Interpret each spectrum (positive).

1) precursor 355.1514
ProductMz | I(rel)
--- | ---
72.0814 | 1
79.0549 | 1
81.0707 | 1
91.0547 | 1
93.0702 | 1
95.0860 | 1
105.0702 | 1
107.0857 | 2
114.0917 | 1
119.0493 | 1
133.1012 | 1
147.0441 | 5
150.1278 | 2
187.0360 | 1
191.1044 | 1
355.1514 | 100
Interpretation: By mass alone: 150.1278 C10H16N+, 133.1012 C10H13+, 107.0857 C8H11+, 79.0549 C6H7+, 72.0814 C4H10N+. CE 27.5.

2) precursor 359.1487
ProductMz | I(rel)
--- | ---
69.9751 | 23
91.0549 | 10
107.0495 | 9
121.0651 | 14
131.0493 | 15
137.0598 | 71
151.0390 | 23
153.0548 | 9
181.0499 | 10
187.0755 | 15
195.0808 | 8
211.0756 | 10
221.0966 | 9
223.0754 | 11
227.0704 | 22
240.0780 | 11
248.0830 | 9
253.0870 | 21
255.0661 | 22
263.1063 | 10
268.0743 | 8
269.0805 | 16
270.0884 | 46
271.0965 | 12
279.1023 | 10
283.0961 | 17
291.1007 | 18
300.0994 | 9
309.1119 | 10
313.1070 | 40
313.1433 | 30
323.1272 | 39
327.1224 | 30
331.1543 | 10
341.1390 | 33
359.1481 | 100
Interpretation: Precursor loses H2O to 341.1390, 2 H2O to 323.1272, CH2O2 to 313.1433, C2H6O to 313.1070. Main product ions: 341.1390 C20H21O5+, 323.1272 C20H19O4+, 313.1070 C18H17O5+, 137.0598 C8H9O2+. [M+H]+ of C20H22O6; best candidate, uncertain: COc1cc(-c2oc3c(OC)cc(CCCO)cc3c2CO)ccc1O. Estimated probability 0.63. CE 27.5.
Possible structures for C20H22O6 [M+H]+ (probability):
  COc1cc(-c2oc3c(OC)cc(CCCO)cc3c2CO)ccc1O: 0.63
  pinoresinol, COc1cc(C2OCC3C(c4ccc(O)c(OC)c4)OCC23)ccc1O: 0.09
  not listed: 0.28

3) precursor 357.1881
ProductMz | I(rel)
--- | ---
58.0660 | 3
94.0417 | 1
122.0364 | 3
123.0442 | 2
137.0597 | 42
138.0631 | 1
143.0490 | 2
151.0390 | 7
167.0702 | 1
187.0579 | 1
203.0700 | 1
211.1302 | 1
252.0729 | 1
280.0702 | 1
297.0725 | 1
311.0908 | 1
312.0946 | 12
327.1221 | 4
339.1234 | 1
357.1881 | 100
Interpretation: By mass alone: 123.0442 C7H7O2+. Candidate ion formulas, none certain: C16H30NaO7+, score 0.09. CE 27.5.

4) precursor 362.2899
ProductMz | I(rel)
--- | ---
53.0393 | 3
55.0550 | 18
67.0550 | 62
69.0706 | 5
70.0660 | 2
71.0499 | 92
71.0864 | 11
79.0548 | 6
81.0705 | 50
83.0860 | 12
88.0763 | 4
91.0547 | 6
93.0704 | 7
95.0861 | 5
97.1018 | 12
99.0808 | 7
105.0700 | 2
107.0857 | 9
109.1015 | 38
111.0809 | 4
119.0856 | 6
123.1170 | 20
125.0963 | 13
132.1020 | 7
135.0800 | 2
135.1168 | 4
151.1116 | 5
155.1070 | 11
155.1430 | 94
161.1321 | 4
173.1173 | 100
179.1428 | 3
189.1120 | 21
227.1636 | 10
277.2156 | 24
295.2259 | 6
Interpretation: Assigned ions: 173.1173 C9H17O3+, 155.1430 C10H19O+, 109.1015 C8H13+, 81.0705 C6H9+, 71.0499 C4H7O+, 67.0550 C5H7+. A weak lead: FA 19:1;O3, C19H36O5, [M+NH4]+. Estimated probability 0.66. CE 27.5.

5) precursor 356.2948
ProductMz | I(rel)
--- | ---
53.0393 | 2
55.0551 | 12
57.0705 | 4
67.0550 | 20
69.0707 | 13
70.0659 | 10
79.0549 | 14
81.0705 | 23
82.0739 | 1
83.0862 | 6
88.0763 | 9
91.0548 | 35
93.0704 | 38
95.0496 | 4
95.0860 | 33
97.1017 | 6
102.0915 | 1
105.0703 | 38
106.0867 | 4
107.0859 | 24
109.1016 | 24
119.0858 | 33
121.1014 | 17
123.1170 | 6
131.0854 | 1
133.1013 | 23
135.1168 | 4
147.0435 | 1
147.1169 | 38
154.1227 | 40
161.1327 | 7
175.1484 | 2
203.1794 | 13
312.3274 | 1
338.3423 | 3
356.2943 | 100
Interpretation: Fragments: 154.1227 C9H16NO+, 147.1169 C11H15+, 105.0703 C8H9+. Ion formula probably C24H38NO+. Estimated probability 0.69. CE 27.5.

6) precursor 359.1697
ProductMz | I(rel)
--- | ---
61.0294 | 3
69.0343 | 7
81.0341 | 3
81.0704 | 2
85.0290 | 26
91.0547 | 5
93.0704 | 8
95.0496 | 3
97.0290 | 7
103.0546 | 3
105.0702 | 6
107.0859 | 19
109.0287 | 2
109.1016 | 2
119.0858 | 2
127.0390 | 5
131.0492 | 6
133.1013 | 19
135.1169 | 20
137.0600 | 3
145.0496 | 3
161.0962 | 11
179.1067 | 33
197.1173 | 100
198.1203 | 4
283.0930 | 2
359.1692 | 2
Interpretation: Precursor loses C6H10O5 to 197.1173, C6H12O6 to 179.1067. Fragments: 197.1173 C11H17O3+, 179.1067 C11H15O2+. Tentatively CC1(C)CC(OC2OC(CO)C(O)C(O)C2O)CC2(C)OC(=O)C=C12 or a related isomer (C17H26O8, [M+H]+). Likely class: Organooxygen compounds. Estimated probability 0.60. CE 27.5.
Possible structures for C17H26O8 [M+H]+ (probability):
  CC1(C)CC(OC2OC(CO)C(O)C(O)C2O)CC2(C)OC(=O)C=C12: 0.60
  not listed: 0.40

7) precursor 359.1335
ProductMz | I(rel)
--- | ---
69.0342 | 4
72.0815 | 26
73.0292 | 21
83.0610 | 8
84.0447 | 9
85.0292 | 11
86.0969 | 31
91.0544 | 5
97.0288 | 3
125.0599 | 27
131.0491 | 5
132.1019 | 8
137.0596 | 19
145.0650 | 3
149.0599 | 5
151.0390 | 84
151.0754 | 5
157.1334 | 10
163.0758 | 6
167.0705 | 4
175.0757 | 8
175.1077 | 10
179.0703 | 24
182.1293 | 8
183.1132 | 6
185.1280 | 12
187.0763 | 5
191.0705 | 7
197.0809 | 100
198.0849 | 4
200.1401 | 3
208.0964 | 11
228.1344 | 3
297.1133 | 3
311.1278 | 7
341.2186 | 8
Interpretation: Precursor loses C6H10O5 to 197.0809, C6H12O6 to 179.0703. By mass alone: 157.1334 C8H17N2O+, 132.1019 C6H14NO2+, 125.0599 C7H9O2+, 86.0969 C5H12N+, 84.0447 C4H6NO+. CE 27.5.

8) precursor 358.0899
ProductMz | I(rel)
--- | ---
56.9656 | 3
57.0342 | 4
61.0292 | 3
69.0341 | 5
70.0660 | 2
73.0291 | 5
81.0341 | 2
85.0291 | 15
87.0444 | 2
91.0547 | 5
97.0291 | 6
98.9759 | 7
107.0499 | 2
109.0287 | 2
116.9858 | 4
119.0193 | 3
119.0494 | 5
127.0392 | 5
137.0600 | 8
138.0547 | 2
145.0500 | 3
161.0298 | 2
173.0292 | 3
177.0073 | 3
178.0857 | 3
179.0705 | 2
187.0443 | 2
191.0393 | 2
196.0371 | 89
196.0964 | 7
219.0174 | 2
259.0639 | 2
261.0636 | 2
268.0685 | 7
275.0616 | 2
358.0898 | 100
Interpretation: Precursor loses C6H10O5 to 196.0371. By mass alone: 137.0600 C8H9O2+, 97.0291 C5H5O2+, 91.0547 C7H7+, 85.0291 C4H5O2+, 69.0341 C4H5O+. Candidate ion formulas, none certain: C16H17NNaO7+, score 0.41. CE 27.5.

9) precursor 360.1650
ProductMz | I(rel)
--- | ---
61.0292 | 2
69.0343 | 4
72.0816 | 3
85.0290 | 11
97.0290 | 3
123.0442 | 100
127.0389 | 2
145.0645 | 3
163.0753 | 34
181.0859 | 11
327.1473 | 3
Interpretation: Fragments: 181.0859 C10H13O3+, 163.0753 C10H11O2+, 123.0442 C7H7O2+, 85.0290 C4H5O2+. Tentatively CC(=O)CCc1ccc(OC2OC(CO)C(O)C(O)C2O)c(O)c1 or a related isomer (C16H22O8, [M+NH4]+). Likely class: Organooxygen compounds. Estimated probability 0.51. CE 27.5.
Possible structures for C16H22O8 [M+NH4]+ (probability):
  Myzodendrone, CC(=O)CCc1ccc(O)c(OC2OC(CO)C(O)C(O)C2O)c1: 0.16
  CC(=O)CCc1ccc(OC2OC(CO)C(O)C(O)C2O)c(O)c1: 0.08
  not listed: 0.76

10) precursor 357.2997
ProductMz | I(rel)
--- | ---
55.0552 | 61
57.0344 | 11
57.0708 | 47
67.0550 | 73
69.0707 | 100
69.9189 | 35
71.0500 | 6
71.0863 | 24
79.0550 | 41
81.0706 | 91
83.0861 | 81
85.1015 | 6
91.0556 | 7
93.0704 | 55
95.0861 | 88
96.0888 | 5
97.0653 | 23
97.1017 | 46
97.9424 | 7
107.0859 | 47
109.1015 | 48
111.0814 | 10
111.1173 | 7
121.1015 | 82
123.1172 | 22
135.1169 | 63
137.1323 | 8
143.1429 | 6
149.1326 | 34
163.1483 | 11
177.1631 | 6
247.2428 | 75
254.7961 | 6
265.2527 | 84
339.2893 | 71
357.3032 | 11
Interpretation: Precursor loses H2O to 339.2893. Assigned ions: 265.2527 C18H33O+, 95.0861 C7H11+, 81.0706 C6H9+, 69.0707 C5H9+. A weak lead: MG 18:1, C21H40O4, [M+H]+. Estimated probability 0.50. CE 27.5.

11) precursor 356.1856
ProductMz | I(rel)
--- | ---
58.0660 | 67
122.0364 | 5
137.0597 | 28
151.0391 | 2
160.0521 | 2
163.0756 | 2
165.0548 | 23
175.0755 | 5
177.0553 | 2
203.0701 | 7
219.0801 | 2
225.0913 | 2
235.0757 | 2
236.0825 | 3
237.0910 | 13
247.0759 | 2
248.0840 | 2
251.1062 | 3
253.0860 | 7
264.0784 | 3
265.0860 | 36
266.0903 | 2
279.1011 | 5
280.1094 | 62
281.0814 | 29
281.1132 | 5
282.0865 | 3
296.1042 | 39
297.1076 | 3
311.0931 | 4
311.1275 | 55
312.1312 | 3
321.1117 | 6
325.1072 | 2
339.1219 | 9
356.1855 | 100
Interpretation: Precursor loses C2H7N to 311.1275. Peaks explained: 311.1275 C19H19O4+, 58.0660 C3H8N+. Tentatively COc1cc2c(cc1OC)-c1c(O)c(OC)cc3c1C(C2)[N+](C)(C)CC3 or a related isomer (C21H26NO4, [M]+). Likely class: Aporphines. Estimated probability 0.52. CE 27.5.
Possible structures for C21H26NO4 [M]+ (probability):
  Xanthoplanine, COc1cc2c(cc1O)CC1c3c(cc(OC)c(OC)c3-2)CC[N+]1(C)C: 0.21
  Menisperine, COc1ccc2c(c1O)-c1c(OC)c(OC)cc3c1C(C2)[N+](C)(C)CC3: 0.16
  COc1cc2c(cc1OC)-c1c(O)c(OC)cc3c1C(C2)[N+](C)(C)CC3: 0.06
  N-Methylcorydine, COc1cc2c3c(c1O)-c1c(ccc(OC)c1OC)CC3[N+](C)(C)CC2: 0.06
  COc1ccc2c(c1O)-c1c(OC)c(OC)cc3c1C(C2)C[N+](C)(C)C3: 0.03
  not listed: 0.48

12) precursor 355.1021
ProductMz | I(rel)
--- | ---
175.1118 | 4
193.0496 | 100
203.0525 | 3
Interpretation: Precursor loses C6H10O5 to 193.0496. Tentatively Scopolin, COc1cc2ccc(=O)oc2cc1OC1OC(CO)C(O)C(O)C1O or a related isomer (C16H18O9, [M+H]+). Likely class: Coumarins and derivatives. Estimated probability 0.63. CE 27.5.
Possible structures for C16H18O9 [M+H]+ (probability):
  Scopolin, COc1cc2ccc(=O)oc2cc1OC1OC(CO)C(O)C(O)C1O: 0.63
  Magnolioside, COc1cc2oc(=O)ccc2cc1OC1OC(CO)C(O)C(O)C1O: 0.05
  not listed: 0.32

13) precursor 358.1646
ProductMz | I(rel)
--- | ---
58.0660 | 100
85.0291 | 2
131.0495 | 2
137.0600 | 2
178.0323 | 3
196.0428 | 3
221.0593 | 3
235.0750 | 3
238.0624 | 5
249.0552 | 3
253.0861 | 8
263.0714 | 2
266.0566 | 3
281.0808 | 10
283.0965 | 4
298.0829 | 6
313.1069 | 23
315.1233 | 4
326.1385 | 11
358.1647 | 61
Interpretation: Precursor loses CH4O to 326.1385, C2H7N to 313.1069. Likely formula C20H24NO5 ([M]+, ion C20H24NO5+). Estimated probability 0.72. CE 27.5.

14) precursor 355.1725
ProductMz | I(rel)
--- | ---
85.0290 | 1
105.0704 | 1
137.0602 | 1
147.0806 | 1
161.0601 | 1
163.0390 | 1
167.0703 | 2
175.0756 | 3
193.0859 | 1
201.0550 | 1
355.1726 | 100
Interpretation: Candidate ion formulas, none certain: C16H28NaO7+, score 0.68. The first would be C16H28O7 as [M+Na]+. Assuming C16H28NaO7+: peaks explained: 193.0859 C11H13O3+, 175.0756 C11H11O2+, 167.0703 C9H11O3+, 163.0390 C9H7O3+. CE 27.5.

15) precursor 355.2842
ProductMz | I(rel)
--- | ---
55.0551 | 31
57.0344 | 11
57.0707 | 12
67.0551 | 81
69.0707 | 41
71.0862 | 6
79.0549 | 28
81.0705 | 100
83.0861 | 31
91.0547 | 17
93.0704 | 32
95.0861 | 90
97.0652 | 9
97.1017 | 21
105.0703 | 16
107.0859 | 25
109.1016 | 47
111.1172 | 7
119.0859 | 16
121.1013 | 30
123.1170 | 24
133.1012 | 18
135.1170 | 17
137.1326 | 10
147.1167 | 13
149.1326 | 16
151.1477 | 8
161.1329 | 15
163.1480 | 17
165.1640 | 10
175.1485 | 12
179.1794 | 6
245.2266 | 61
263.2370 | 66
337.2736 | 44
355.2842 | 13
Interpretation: Precursor loses H2O to 337.2736. Fragments: 95.0861 C7H11+, 81.0705 C6H9+, 67.0551 C5H7+. Likely formula C21H38O4 ([M+H]+, ion C21H39O4+). Estimated probability 0.97. CE 27.5.

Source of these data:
Organism listed for the study: Michelia maudiae
Acquired on: Q Exactive
Dataset: Reference metabolome of Michelia maudiae, several tissues, redundant spectra removed
